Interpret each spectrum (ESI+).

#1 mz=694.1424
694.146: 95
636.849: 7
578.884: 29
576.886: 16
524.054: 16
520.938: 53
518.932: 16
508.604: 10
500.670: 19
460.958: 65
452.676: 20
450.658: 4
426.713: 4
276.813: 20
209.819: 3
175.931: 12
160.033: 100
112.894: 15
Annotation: Reads as inorganic or metal-containing ion.

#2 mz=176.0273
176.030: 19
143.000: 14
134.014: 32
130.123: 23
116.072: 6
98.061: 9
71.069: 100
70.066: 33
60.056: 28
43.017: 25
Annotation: Not annotated.

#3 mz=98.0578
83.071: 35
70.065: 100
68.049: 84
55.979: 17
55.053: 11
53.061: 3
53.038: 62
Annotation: Mass differences fit HNCO to 55.053.

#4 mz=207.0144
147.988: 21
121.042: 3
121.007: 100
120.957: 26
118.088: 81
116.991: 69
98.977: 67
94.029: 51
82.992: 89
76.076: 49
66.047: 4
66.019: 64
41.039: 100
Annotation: No annotation.

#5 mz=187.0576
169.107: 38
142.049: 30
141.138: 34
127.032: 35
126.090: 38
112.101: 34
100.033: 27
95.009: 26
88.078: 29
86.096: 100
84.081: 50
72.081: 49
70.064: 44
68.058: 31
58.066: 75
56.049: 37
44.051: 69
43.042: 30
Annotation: No annotation.

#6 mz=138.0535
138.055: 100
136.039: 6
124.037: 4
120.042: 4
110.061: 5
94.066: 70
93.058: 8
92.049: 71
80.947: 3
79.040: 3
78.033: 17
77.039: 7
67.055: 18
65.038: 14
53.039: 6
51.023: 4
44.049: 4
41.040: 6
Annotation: Mass differences fit C2H4O2 to 78.033. By mass alone: 136.039 C7H6NO2+, 92.049 C6H6N+, 78.033 C5H4N+, 77.039 C6H5+, 65.038 C5H5+, 51.023 C4H3+.

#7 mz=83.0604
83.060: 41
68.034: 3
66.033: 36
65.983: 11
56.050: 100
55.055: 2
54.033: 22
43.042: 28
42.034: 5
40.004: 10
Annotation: C4H7N2+; most likely C4H6N2 as [M+H]+. No structure assigned.
Annotated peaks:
  m/z 42.034 C2H4N+ loss of C2H3N
  m/z 54.033 C3H4N+ loss of CH3N
  m/z 56.050 C3H6N+ loss of HCN
  m/z 66.033 C4H4N+ loss of NH3
  m/z 83.060 C4H7N2+ precursor
Possible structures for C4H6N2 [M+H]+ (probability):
  Fomepizole, Cc1cn[nH]c1: 0.33
  other: 0.67

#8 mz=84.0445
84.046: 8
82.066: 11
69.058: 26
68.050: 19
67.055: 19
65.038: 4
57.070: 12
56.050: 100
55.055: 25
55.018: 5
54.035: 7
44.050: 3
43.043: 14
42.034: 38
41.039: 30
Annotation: Ion formula probably C4H6NO+. The call may need more than this one scan.
Annotated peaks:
  m/z 41.039 C3H5+ loss of HNCO
  m/z 42.034 C2H4N+ loss of C2H2O
  m/z 54.035 C3H4N+ loss of CH2O
  m/z 55.018 C3H3O+ loss of CH3N
  m/z 56.050 C3H6N+ loss of CO

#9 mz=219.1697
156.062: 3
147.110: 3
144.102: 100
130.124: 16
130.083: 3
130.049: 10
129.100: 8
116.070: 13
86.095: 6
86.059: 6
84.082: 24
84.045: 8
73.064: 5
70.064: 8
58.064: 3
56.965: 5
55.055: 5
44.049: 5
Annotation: Ion formula probably C10H23N2O3+.
Annotated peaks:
  m/z 44.049 C2H6N+ loss of C8H17NO3
  m/z 73.064 C4H9O+ loss of C6H14N2O2
  m/z 84.045 C4H6NO+ loss of C6H17NO2
  m/z 84.082 C5H10N+ loss of C5H13NO3
  m/z 86.059 C4H8NO+ loss of C6H15NO2
  m/z 116.070 C5H10NO2+ loss of C5H13NO
  m/z 144.102 C7H14NO2+ loss of C3H9NO

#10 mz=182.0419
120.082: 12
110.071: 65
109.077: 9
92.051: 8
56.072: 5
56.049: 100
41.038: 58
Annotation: By mass alone: 56.049 C3H6N+.

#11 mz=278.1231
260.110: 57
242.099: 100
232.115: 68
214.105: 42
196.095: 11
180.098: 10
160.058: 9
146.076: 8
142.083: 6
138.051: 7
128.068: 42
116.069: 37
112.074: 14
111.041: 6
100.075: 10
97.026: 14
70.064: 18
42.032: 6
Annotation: The ion is C11H20NO7+. A better scan would help confirm this.

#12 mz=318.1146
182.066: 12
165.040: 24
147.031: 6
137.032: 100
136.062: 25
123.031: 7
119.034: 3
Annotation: By mass alone: 136.062 C5H6N5+.

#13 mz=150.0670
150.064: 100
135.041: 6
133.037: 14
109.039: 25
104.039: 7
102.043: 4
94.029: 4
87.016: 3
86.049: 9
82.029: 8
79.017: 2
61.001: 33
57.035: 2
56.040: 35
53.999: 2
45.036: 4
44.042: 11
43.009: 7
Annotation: By mass alone: 94.029 C5H4NO+, 82.029 C4H4NO+.

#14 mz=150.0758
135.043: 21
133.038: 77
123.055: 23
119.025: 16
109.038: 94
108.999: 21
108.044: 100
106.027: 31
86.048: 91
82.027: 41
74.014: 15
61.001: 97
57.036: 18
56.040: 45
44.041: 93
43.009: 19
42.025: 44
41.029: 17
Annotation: No annotation.

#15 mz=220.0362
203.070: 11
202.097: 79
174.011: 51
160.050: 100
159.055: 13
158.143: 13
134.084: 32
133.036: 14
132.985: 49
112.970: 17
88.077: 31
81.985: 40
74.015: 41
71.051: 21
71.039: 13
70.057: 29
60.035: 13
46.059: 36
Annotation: Not annotated.

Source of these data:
Source: Homo sapiens
Instrument: 6545 Q-TOF LC/MS
Study: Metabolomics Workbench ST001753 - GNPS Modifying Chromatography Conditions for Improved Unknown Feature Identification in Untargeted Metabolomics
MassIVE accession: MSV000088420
